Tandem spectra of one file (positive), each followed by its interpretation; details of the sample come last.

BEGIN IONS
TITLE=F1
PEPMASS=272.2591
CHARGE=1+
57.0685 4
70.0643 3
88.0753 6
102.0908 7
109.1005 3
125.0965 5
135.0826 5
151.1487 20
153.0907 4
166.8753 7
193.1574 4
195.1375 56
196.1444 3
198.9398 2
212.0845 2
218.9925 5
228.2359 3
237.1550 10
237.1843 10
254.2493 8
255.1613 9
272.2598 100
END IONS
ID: Tentative composition C16H34NO2+. RT = 13.1 min

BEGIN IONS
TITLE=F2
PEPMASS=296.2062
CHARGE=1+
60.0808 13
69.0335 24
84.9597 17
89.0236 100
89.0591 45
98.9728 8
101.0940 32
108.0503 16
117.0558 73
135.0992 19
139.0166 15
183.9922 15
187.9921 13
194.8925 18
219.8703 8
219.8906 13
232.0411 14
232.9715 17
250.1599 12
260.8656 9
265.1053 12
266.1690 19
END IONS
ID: No formula scored well. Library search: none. RT = 13.1 min

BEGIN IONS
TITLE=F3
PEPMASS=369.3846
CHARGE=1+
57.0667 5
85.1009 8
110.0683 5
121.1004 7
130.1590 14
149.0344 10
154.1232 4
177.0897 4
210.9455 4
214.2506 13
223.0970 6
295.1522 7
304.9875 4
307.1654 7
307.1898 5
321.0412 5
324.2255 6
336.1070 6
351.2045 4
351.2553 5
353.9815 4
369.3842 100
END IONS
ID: Tentative composition C23H49N2O+. A better scan would help confirm this. RT = 13.1 min

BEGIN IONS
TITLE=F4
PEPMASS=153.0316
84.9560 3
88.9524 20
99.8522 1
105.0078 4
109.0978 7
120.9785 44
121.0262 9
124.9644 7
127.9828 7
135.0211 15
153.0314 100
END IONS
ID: Likely inorganic or metal-containing ion. A better scan would help confirm this. (p = 0.78). RT = 13.2 min

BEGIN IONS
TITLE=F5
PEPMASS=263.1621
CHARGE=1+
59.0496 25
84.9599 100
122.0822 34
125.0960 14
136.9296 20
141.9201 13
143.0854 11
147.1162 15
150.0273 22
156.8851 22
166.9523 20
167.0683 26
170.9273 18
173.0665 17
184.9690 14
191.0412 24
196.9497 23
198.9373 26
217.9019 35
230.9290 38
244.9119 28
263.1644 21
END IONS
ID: No formula scored well. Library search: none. RT = 13.2 min

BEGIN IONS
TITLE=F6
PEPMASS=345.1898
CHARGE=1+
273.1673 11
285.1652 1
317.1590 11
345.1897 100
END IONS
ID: Composition C15H30NaO7+; not identified further. This ion alone may not settle the call. RT = 13.2 min

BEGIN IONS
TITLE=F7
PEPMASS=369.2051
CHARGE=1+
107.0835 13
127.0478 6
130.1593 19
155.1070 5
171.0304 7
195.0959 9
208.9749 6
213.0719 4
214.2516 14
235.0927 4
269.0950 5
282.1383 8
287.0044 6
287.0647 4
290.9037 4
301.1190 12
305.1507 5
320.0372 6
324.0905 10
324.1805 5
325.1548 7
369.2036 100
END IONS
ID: Tentative composition C21H30NaO4+. RT = 13.2 min

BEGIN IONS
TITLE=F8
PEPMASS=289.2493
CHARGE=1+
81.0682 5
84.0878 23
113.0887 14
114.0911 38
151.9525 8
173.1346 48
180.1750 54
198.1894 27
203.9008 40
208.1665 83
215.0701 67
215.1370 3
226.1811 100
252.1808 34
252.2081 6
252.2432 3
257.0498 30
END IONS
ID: Tentative composition C15H33N2O3+. A better scan would help confirm this. Some main peaks are unassigned, so the spectrum may be mixed. RT = 13.2 min

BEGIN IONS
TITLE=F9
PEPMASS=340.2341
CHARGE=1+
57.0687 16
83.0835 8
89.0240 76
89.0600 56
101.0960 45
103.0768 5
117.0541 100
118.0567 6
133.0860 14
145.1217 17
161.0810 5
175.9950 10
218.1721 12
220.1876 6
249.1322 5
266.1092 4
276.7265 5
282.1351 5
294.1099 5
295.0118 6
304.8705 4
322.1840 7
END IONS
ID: [M+NH4]+ of C15H30O7, probably 2-[2-[2-(2-butoxyethoxy)ethoxy]ethoxy]ethyl ethyl carbonate, CCCCOCCOCCOCCOCCOC(=O)OCC. Likely class: Organic carbonic acids and derivatives. (p = 0.72). RT = 13.2 min.
Structure candidates for C15H30O7 [M+NH4]+, most likely first: 2-[2-[2-(2-butoxyethoxy)ethoxy]ethoxy]ethyl ethyl carbonate, CCCCOCCOCCOCCOCCOC(=O)OCC 0.72; none of these 0.28
Fragment ions: 89.0240 C3H5O3+; 89.0600 C4H9O2+; 101.0960 C6H13O+ from *CCOCCCC; 117.0541 C5H9O3+ from *CCOC(=O)OCC; 133.0860 C6H13O3+; 145.1217 C8H17O2+ from *CCOCCOCCCC; 161.0810 C7H13O4+ from *CCOCCOC(=O)OCC

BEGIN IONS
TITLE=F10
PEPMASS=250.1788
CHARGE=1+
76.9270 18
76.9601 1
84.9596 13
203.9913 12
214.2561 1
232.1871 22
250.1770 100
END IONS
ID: Composition C13H25NNaO2+; not identified further. This ion alone may not settle the call. RT = 13.2 min

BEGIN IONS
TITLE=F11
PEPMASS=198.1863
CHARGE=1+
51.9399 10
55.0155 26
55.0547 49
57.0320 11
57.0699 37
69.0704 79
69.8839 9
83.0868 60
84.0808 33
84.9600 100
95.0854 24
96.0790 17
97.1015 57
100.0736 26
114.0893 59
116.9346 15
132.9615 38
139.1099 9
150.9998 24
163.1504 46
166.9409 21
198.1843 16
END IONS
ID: C12H24NO+; most likely C12H23NO as [M+H]+. No structure assigned. RT = 13.2 min

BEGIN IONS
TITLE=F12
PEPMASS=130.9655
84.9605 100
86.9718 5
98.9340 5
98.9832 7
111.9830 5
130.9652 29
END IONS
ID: Likely inorganic or metal-containing ion. A better scan would help confirm this. (p = 0.78). RT = 13.3 min

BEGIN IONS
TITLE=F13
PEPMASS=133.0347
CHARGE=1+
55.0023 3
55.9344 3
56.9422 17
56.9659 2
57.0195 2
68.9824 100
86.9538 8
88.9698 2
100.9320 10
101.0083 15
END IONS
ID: Reads as magnesium adduct ion (MgC3H9O4+). (p = 0.74). RT = 13.3 min

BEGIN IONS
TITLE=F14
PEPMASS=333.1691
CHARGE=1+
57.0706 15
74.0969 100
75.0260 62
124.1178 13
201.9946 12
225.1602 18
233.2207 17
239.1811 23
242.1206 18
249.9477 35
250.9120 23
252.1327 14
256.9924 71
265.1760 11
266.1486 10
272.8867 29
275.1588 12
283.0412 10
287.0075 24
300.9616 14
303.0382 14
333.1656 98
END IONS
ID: No formula scored well. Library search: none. RT = 13.3 min

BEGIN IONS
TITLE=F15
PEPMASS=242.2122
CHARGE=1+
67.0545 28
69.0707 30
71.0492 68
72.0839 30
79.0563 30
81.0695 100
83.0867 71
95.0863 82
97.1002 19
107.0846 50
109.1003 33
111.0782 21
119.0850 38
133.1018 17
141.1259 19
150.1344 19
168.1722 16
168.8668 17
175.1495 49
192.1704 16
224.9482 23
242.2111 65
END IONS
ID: Composition C14H28NO2+; not identified further. RT = 13.3 min

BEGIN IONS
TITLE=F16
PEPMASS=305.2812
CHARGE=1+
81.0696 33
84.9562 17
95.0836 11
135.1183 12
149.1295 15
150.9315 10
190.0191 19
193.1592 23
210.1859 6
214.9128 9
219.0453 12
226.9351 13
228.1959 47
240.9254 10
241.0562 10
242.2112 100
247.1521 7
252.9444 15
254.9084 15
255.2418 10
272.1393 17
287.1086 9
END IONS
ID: Tentative composition C16H37N2O3+. (p = 0.66). RT = 13.3 min.
Fragment ions: 81.0696 C6H9+; 149.1295 C6H17N2O2+; 210.1859 C13H24NO+ (loss of C3H13NO2); 228.1959 C13H26NO2+ (loss of C3H11NO); 242.2112 C14H28NO2+ (loss of C2H9NO)

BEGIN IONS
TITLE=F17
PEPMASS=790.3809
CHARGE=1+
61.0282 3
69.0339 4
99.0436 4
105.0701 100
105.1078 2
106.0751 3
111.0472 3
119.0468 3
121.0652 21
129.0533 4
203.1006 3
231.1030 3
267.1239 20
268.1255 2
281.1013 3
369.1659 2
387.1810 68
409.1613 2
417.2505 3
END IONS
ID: Tentative composition C44H56NO12+. This ion alone may not settle the call. (p = 0.55). RT = 13.3 min.
Fragment ions: 99.0436 C5H7O2+; 105.0701 C8H9+; 121.0652 C8H9O+; 267.1239 C14H19O5+; 387.1810 C22H27O6+

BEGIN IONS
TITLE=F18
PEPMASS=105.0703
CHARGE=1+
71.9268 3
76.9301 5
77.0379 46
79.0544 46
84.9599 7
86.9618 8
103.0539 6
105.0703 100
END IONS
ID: Composition C8H9+; not identified further. A better scan would help confirm this. (p = 0.98). RT = 13.4 min.
Fragment ions: 77.0379 C6H5+ (loss of C2H4); 79.0544 C6H7+ (loss of C2H2); 105.0703 C8H9+ precursor

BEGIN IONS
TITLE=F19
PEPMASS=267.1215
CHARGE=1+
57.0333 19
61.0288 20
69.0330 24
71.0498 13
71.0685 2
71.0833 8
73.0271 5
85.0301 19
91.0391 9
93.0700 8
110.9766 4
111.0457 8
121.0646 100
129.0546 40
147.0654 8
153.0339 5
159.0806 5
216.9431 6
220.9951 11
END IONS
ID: Tentative composition C12H20NaO5+. This spectrum alone may not be enough to confirm it. (p = 0.54). RT = 13.4 min.
Fragment ions: 57.0333 C3H5O+; 61.0288 C2H5O2+; 69.0330 C4H5O+; 71.0498 C4H7O+; 91.0391 C3H7O3+; 93.0700 C7H9+; 121.0646 C8H9O+; 129.0546 C6H9O3+; 147.0654 C6H11O4+; 159.0806 C11H11O+

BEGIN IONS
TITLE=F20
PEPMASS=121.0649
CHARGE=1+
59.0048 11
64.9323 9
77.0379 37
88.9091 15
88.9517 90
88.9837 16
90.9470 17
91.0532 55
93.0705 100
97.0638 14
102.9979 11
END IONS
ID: Tentative composition C8H9O+. A better scan would help confirm this. RT = 13.4 min

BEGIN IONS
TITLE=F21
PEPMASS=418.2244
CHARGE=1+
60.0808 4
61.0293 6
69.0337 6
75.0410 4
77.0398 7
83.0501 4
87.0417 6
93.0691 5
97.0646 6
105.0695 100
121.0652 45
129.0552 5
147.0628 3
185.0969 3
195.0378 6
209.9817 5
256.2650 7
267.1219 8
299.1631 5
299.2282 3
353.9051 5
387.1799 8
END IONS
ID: Tentative composition C23H32NO6+. A better scan would help confirm this. (p = 0.71). RT = 13.4 min.
Fragment ions: 61.0293 C2H5O2+; 69.0337 C4H5O+; 93.0691 C7H9+; 97.0646 C6H9O+; 105.0695 C8H9+; 121.0652 C8H9O+; 129.0552 C6H9O3+; 387.1799 C22H27O6+ (loss of CH5N)

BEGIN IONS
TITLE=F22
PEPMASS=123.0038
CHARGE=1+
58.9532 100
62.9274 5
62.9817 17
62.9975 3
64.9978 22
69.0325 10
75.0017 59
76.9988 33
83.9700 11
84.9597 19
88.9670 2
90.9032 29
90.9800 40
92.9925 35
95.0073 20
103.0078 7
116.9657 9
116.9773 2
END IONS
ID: Likely inorganic or metal-containing ion. A better scan would help confirm this. (p = 0.78). RT = 13.4 min

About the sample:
Sample origin: Mus musculus
Instrument: 6545 Q-TOF LC/MS
Sample: latitude and longitude as deposited: 40.00 N, 83.02 W; health: healthy; extract: chloroform-methanol-water (1:3:1); material: bronchoalveolar lavage fluid; treatment: no ARDS, untreated
Study: Untargeted metabolomics of mice BALF (treatment of ARDS with EVs) (POS mode 1E4 1E3)
